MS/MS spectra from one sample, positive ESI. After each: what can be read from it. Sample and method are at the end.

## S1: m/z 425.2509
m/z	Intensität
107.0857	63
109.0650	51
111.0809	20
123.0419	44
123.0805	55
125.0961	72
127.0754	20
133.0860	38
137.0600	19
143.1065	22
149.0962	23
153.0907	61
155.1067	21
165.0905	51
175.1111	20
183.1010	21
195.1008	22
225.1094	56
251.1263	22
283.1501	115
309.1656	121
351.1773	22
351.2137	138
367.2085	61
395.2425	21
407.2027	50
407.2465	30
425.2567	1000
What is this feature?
Small ions: 155.1067 C9H15O2+, 149.0962 C10H13O+, 143.1065 C8H15O2+, 137.0600 C8H9O2+, 133.0860 C6H13O3+, 127.0754 C7H11O2+, 125.0961 C8H13O+, 123.0805 C8H11O+, 111.0809 C7H11O+, 109.0650 C7H9O+, 107.0857 C8H11+. RT 192 s.

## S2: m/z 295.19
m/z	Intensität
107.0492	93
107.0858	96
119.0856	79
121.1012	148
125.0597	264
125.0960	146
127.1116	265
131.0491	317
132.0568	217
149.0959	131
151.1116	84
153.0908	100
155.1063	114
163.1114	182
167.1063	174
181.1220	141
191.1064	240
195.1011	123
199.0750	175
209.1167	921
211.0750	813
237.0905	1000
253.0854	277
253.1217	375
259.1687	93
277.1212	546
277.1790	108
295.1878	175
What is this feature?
Small ions: 163.1114 C11H15O+, 155.1063 C9H15O2+, 151.1116 C10H15O+, 149.0959 C10H13O+, 127.1116 C8H15O+, 125.0960 C8H13O+, 125.0597 C7H9O2+, 119.0856 C9H11+, 107.0858 C8H11+, 107.0492 C7H7O+. RT 192 s.

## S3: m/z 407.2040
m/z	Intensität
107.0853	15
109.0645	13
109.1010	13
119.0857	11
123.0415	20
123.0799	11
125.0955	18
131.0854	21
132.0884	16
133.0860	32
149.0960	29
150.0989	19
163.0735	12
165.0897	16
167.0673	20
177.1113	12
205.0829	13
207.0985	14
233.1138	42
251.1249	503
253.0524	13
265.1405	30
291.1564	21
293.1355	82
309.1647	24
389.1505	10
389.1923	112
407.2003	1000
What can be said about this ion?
Small ions: 149.0960 C10H13O+, 133.0860 C6H13O3+. RT 193 s.

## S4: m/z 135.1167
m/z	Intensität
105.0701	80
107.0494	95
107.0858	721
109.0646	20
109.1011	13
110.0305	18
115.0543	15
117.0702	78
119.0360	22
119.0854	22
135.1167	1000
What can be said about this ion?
Small ions: 107.0858 C8H11+, 105.0701 C8H9+. RT 197 s.

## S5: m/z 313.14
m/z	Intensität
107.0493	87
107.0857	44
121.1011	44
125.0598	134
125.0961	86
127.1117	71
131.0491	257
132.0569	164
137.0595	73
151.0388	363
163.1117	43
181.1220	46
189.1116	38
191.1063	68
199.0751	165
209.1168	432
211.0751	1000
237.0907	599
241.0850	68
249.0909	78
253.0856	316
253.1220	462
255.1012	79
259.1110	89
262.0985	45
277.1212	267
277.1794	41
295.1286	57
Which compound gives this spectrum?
Small ions: 127.1117 C8H15O+, 125.0961 C8H13O+, 125.0598 C7H9O2+, 107.0493 C7H7O+. RT 197 s.

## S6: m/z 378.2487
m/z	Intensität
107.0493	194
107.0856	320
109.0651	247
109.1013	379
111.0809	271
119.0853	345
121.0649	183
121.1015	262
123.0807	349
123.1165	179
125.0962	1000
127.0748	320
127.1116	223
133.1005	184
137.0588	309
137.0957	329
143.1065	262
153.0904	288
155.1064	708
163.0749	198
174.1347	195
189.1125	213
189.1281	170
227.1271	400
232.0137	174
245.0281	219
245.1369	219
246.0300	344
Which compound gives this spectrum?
Small ions: 174.1347 C6H16N5O+, 155.1064 C9H15O2+, 143.1065 C8H15O2+, 137.0957 C9H13O+, 133.1005 C10H13+, 127.1116 C8H15O+, 125.0962 C8H13O+, 123.1165 C9H15+, 123.0807 C8H11O+, 121.0649 C8H9O+, 119.0853 C9H11+, 111.0809 C7H11O+, 109.1013 C8H13+, 109.0651 C7H9O+, 107.0856 C8H11+, 107.0493 C7H7O+. RT 198 s.

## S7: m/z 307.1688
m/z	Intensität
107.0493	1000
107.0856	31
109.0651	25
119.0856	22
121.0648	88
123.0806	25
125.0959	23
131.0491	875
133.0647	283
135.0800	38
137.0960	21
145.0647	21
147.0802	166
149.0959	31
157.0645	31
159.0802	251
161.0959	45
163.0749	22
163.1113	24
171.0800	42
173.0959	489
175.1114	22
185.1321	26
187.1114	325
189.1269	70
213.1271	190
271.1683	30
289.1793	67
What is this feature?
Small ions: 121.0648 C8H9O+, 107.0493 C7H7O+. RT 199 s.

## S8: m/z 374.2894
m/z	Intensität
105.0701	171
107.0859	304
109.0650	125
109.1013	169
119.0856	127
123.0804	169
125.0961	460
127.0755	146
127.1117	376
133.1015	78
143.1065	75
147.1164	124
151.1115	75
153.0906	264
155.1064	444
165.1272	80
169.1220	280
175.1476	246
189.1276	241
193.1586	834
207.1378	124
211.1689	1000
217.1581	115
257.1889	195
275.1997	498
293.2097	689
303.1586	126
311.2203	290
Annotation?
Small ions: 169.1220 C10H17O2+, 165.1272 C11H17O+, 155.1064 C9H15O2+, 151.1115 C10H15O+, 147.1164 C11H15+, 143.1065 C8H15O2+, 133.1015 C10H13+, 127.1117 C8H15O+, 127.0755 C7H11O2+, 125.0961 C8H13O+, 123.0804 C8H11O+, 119.0856 C9H11+, 109.1013 C8H13+, 109.0650 C7H9O+, 107.0859 C8H11+, 105.0701 C8H9+. RT 200 s.

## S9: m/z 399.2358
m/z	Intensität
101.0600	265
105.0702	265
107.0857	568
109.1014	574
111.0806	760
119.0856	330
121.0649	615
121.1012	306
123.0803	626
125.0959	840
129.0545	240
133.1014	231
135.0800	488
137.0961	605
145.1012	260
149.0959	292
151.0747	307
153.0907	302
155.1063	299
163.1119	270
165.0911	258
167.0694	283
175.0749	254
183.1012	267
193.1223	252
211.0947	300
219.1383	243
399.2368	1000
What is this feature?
Small ions: 165.0911 C10H13O2+, 163.1119 C11H15O+, 155.1063 C9H15O2+, 149.0959 C10H13O+, 145.1012 C11H13+, 137.0961 C9H13O+, 135.0800 C9H11O+, 133.1014 C10H13+, 129.0545 C6H9O3+, 125.0959 C8H13O+, 123.0803 C8H11O+, 121.0649 C8H9O+, 119.0856 C9H11+, 111.0806 C7H11O+, 109.1014 C8H13+, 107.0857 C8H11+, 105.0702 C8H9+, 101.0600 C5H9O2+. RT 201 s.

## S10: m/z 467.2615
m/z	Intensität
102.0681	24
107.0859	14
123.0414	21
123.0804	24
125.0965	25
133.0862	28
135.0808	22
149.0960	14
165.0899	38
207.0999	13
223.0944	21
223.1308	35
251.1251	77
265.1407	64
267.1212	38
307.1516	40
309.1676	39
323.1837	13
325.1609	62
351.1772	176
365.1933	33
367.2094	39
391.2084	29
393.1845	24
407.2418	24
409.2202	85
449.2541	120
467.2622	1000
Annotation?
Small ions: 149.0960 C10H13O+, 135.0808 C9H11O+, 133.0862 C6H13O3+, 125.0965 C8H13O+, 123.0804 C8H11O+, 107.0859 C8H11+. RT 201 s.

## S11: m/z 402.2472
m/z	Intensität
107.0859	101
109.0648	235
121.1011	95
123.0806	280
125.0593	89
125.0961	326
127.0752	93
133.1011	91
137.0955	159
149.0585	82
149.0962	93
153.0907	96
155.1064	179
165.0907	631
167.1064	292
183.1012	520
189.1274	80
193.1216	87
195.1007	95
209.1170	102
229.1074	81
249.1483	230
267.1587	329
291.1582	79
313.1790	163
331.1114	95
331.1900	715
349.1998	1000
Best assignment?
Small ions: 155.1064 C9H15O2+, 149.0962 C10H13O+, 133.1011 C10H13+, 127.0752 C7H11O2+, 125.0961 C8H13O+, 125.0593 C7H9O2+, 123.0806 C8H11O+, 109.0648 C7H9O+, 107.0859 C8H11+. RT 202 s.

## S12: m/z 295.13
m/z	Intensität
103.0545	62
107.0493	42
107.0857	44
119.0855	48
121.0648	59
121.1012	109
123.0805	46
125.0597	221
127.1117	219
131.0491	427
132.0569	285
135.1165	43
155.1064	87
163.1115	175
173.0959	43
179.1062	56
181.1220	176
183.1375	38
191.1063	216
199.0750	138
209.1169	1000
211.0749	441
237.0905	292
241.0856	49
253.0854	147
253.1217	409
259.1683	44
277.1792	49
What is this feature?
Small ions: 163.1115 C11H15O+, 155.1064 C9H15O2+, 127.1117 C8H15O+, 125.0597 C7H9O2+, 121.0648 C8H9O+, 103.0545 C8H7+. RT 202 s.

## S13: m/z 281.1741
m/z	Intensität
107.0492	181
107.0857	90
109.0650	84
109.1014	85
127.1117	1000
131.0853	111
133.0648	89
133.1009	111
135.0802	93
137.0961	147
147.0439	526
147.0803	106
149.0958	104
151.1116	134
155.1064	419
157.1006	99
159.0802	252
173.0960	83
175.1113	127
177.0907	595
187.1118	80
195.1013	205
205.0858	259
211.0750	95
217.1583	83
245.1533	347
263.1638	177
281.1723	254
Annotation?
Small ions: 155.1064 C9H15O2+, 151.1116 C10H15O+, 149.0958 C10H13O+, 137.0961 C9H13O+, 135.0802 C9H11O+, 133.1009 C10H13+, 131.0853 C10H11+, 127.1117 C8H15O+, 109.1014 C8H13+, 109.0650 C7H9O+, 107.0857 C8H11+, 107.0492 C7H7O+. RT 202 s.

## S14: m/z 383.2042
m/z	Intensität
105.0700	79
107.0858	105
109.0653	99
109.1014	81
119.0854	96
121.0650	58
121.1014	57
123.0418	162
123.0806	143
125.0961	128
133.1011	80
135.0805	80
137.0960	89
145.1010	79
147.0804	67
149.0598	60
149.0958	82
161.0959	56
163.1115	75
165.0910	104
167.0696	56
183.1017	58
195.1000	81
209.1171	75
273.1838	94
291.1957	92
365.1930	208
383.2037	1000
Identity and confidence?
Small ions: 165.0910 C10H13O2+, 163.1115 C11H15O+, 149.0958 C10H13O+, 145.1010 C11H13+, 137.0960 C9H13O+, 135.0805 C9H11O+, 133.1011 C10H13+, 125.0961 C8H13O+, 123.0806 C8H11O+, 121.0650 C8H9O+, 119.0854 C9H11+, 109.1014 C8H13+, 109.0653 C7H9O+, 107.0858 C8H11+, 105.0700 C8H9+. RT 202 s.

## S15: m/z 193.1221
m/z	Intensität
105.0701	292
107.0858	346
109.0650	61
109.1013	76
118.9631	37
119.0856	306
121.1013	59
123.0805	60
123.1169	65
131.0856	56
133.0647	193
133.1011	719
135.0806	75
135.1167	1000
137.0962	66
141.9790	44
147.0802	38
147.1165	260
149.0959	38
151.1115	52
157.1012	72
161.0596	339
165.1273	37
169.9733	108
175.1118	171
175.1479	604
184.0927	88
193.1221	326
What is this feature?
Small ions: 151.1115 C10H15O+, 147.1165 C11H15+, 137.0962 C9H13O+, 135.1167 C10H15+, 135.0806 C9H11O+, 133.1011 C10H13+, 131.0856 C10H11+, 123.1169 C9H15+, 123.0805 C8H11O+, 119.0856 C9H11+, 109.1013 C8H13+, 109.0650 C7H9O+, 107.0858 C8H11+, 105.0701 C8H9+. RT 203 s.

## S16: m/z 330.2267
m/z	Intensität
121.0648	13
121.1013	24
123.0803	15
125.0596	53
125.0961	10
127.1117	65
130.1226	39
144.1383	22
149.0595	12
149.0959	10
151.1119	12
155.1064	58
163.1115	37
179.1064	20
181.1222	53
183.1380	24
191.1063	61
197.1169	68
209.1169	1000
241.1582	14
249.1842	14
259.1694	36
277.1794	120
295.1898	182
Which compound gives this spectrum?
Small ions: 155.1064 C9H15O2+, 127.1117 C8H15O+, 125.0596 C7H9O2+. RT 203 s.

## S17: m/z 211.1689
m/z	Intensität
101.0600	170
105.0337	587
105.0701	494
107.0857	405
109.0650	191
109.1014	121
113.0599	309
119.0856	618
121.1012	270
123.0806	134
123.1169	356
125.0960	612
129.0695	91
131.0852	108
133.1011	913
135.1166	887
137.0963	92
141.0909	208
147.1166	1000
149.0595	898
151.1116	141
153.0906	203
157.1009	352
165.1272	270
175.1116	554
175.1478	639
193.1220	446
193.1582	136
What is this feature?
Small ions: 165.1272 C11H17O+, 151.1116 C10H15O+, 141.0909 C8H13O2+, 137.0963 C9H13O+, 135.1166 C10H15+, 125.0960 C8H13O+, 123.1169 C9H15+, 123.0806 C8H11O+, 113.0599 C6H9O2+, 109.1014 C8H13+, 109.0650 C7H9O+, 107.0857 C8H11+, 101.0600 C5H9O2+. RT 204 s.

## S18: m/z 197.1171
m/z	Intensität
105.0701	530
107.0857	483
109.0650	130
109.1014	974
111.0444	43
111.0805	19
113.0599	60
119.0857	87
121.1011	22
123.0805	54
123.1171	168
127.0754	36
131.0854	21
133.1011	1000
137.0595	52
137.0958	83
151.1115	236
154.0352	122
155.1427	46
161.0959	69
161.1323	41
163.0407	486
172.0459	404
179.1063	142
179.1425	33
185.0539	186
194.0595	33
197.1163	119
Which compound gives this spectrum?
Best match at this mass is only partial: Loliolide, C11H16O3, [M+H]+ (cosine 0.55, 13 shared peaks). Small ions: 151.1115 C10H15O+, 137.0958 C9H13O+, 133.1011 C10H13+, 123.1171 C9H15+, 123.0805 C8H11O+, 119.0857 C9H11+, 113.0599 C6H9O2+, 109.1014 C8H13+, 109.0650 C7H9O+, 107.0857 C8H11+, 105.0701 C8H9+. RT 204 s.

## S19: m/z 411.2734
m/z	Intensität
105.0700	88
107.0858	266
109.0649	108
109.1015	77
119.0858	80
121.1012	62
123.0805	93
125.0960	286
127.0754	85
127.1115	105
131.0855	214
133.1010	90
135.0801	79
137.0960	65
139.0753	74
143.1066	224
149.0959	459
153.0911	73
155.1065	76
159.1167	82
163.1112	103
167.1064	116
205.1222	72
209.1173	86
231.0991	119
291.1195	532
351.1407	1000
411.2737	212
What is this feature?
Small ions: 159.1167 C12H15+, 155.1065 C9H15O2+, 153.0911 C9H13O2+, 149.0959 C10H13O+, 143.1066 C8H15O2+, 137.0960 C9H13O+, 135.0801 C9H11O+, 133.1010 C10H13+, 131.0855 C10H11+, 127.1115 C8H15O+, 127.0754 C7H11O2+, 125.0960 C8H13O+, 123.0805 C8H11O+, 119.0858 C9H11+, 109.1015 C8H13+, 109.0649 C7H9O+, 107.0858 C8H11+, 105.0700 C8H9+. RT 205 s.

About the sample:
The study covers: Homo sapiens, Felis catus
Instrument: qExactive
Study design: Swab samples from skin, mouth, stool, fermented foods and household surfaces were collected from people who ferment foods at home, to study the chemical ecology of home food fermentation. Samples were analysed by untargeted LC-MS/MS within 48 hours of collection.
Extract: 70% methanol swab extract
Method: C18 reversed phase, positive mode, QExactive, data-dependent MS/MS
Title: Fermentation Festival Samples GNPS
Accession: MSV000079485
